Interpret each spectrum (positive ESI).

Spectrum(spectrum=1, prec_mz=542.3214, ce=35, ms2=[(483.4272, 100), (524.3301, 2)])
Tentative composition C26H50NNaO7P+. Another ion of the same compound would help confirm this. Much of the strong signal is not assigned to this ion. Observed at 4988 s.

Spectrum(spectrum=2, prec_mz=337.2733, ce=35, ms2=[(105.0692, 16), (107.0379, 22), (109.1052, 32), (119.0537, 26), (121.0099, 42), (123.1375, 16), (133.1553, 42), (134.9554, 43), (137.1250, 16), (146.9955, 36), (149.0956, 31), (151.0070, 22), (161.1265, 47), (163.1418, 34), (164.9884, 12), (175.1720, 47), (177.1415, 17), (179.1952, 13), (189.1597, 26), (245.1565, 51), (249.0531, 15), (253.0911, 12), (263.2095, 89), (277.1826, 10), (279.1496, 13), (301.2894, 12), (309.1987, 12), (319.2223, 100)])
Tentative composition C21H37O3+. Much of the strong signal is not assigned to this ion. Observed at 4998 s.

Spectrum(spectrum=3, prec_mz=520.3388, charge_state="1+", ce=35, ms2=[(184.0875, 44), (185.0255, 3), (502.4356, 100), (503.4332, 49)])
Tentative composition C26H51NO7P+. This scan alone may not settle the call. Much of the strong signal is not assigned to this ion. Observed at 5001 s.

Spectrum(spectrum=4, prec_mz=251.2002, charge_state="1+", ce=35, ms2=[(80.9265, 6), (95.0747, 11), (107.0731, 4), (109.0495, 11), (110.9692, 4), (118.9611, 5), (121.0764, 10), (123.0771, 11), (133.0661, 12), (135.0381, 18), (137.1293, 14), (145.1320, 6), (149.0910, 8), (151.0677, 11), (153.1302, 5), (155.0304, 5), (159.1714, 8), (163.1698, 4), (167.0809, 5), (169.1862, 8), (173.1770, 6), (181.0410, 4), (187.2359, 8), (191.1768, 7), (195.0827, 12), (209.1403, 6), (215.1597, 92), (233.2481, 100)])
Formula: undetermined. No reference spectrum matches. Observed at 5002 s.

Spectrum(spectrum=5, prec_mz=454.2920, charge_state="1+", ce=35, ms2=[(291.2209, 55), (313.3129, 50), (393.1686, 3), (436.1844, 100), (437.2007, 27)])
Tentative composition C21H45NO7P+. Much of the strong signal is not assigned to this ion. Observed at 5010 s.

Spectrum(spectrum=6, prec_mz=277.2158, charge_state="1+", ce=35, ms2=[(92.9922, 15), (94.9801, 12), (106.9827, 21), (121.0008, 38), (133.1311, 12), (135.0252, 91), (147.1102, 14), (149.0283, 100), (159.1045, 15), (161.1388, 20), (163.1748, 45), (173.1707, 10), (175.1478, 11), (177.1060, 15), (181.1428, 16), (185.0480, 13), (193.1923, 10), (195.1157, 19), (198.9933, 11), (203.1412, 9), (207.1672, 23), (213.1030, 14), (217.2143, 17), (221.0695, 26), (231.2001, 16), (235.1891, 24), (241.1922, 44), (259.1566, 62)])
Formula: undetermined. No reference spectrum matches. Observed at 5012 s.

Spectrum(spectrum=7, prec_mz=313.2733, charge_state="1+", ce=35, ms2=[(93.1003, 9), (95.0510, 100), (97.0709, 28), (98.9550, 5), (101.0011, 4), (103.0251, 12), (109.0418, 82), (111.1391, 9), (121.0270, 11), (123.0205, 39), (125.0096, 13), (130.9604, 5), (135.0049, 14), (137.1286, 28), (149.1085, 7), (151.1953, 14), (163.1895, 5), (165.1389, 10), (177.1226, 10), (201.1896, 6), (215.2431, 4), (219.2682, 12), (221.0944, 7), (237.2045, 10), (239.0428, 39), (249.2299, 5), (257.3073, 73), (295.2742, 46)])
Tentative composition C19H37O3+. This scan alone may not settle the call. Much of the strong signal is not assigned to this ion. Observed at 5019 s.

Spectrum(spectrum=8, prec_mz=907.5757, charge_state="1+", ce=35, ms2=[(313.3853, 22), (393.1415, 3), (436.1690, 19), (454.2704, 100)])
Tentatively the lipid LPE 16:0 (C21H44NO7P, [2M+H]+). Another ion of the same compound would help confirm this. Estimated probability 0.64. Observed at 5020 s.
Peak assignments: 454.2704 = C24H41NO5P+

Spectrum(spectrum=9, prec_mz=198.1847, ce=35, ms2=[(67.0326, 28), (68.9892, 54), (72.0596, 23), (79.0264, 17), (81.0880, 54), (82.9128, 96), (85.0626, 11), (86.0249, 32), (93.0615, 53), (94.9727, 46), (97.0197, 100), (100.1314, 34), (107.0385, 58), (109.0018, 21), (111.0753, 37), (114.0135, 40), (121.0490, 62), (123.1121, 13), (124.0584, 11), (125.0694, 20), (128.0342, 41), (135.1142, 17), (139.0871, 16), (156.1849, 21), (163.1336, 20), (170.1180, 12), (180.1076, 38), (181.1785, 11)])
Formula: undetermined. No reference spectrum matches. Observed at 5033 s.

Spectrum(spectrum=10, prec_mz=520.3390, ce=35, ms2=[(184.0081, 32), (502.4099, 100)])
Tentative composition C26H51NO7P+. This scan alone may not settle the call. Much of the strong signal is not assigned to this ion. Observed at 5042 s.

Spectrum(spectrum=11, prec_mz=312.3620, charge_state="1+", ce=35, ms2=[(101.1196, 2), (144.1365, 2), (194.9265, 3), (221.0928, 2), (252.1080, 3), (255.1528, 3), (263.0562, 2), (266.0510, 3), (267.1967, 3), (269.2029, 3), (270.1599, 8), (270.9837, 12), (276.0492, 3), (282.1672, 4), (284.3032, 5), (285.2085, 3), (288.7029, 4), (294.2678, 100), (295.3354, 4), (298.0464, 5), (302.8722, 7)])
Tentative composition C21H46N+. Much of the strong signal is not assigned to this ion. Observed at 5047 s.

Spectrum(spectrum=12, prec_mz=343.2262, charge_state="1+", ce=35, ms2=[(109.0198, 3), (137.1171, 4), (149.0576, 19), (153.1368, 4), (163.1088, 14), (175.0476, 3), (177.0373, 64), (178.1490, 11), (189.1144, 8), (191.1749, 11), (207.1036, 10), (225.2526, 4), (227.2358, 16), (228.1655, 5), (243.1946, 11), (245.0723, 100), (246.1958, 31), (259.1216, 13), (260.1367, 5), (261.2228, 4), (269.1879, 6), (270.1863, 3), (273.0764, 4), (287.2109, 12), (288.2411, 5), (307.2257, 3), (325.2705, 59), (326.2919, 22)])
Tentative composition C22H31O3+. This scan alone may not settle the call. Much of the strong signal is not assigned to this ion. Observed at 5048 s.

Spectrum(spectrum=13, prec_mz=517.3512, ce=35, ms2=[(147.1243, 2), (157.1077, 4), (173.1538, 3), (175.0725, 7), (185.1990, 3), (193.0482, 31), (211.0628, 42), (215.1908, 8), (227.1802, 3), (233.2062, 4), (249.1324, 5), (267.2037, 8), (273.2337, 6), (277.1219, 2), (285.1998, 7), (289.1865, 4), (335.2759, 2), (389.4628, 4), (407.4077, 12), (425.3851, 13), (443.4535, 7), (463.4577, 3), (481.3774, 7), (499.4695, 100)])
Tentative composition C31H49O6+. This scan alone may not settle the call. Much of the strong signal is not assigned to this ion. The spectrum may be mixed. Observed at 5054 s.

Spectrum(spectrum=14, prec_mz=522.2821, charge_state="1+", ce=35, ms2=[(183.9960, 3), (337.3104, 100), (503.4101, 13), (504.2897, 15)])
Ranked ion formulas (unconfirmed): C24H45NO9P+, score 0.30. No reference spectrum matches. Observed at 5059 s.

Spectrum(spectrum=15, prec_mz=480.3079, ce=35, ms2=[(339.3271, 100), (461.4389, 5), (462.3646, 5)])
Tentative composition C23H47NO7P+. This scan alone may not settle the call. Estimated probability 0.70. The spectrum may be mixed. Observed at 5067 s.
Peak assignments: 339.3271 = C22H43O2+

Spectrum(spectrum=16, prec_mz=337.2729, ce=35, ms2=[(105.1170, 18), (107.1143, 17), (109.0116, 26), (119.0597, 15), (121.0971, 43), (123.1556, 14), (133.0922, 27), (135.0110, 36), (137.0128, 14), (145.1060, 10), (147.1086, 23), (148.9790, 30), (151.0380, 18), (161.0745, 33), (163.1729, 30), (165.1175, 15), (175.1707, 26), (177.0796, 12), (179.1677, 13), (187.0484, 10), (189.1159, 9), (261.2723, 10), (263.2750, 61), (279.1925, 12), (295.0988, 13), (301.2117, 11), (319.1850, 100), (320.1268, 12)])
Tentative composition C21H37O3+. This scan alone may not settle the call. Much of the strong signal is not assigned to this ion. Observed at 5080 s.

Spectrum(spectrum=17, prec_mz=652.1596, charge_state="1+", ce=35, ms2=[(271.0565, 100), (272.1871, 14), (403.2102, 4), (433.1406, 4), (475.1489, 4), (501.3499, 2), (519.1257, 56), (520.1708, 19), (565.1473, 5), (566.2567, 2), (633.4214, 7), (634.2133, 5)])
Tentative composition C29H31O17+. The selected precursor is its M+1 isotope peak. Observed at 5085 s.

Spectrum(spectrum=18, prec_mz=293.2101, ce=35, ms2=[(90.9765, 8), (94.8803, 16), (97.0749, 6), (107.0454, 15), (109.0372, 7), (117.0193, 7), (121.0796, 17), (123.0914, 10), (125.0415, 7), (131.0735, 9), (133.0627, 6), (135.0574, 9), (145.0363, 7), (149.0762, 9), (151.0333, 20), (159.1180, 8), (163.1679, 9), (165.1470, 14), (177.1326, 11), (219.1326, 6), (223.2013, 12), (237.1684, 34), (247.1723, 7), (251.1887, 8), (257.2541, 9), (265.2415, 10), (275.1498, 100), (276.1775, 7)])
Formula: undetermined. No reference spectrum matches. Observed at 5088 s.

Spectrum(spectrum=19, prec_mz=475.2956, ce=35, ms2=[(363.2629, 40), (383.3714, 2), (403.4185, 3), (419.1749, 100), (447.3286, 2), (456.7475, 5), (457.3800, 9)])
Tentative composition C28H44O4P+. This scan alone may not settle the call. Much of the strong signal is not assigned to this ion. Observed at 5092 s.

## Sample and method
Listed for the study as a whole: Petroselinum crispum, blank sample
Acquired on: LTQ-FT (Thermo Fisher Scientific)
Sample metadata: organism: Petroselinum crispum; cultivar: Paramount; treatment: cultivation shelf grown; tissue: shoot
Data set: LC-MS analysis of parsley
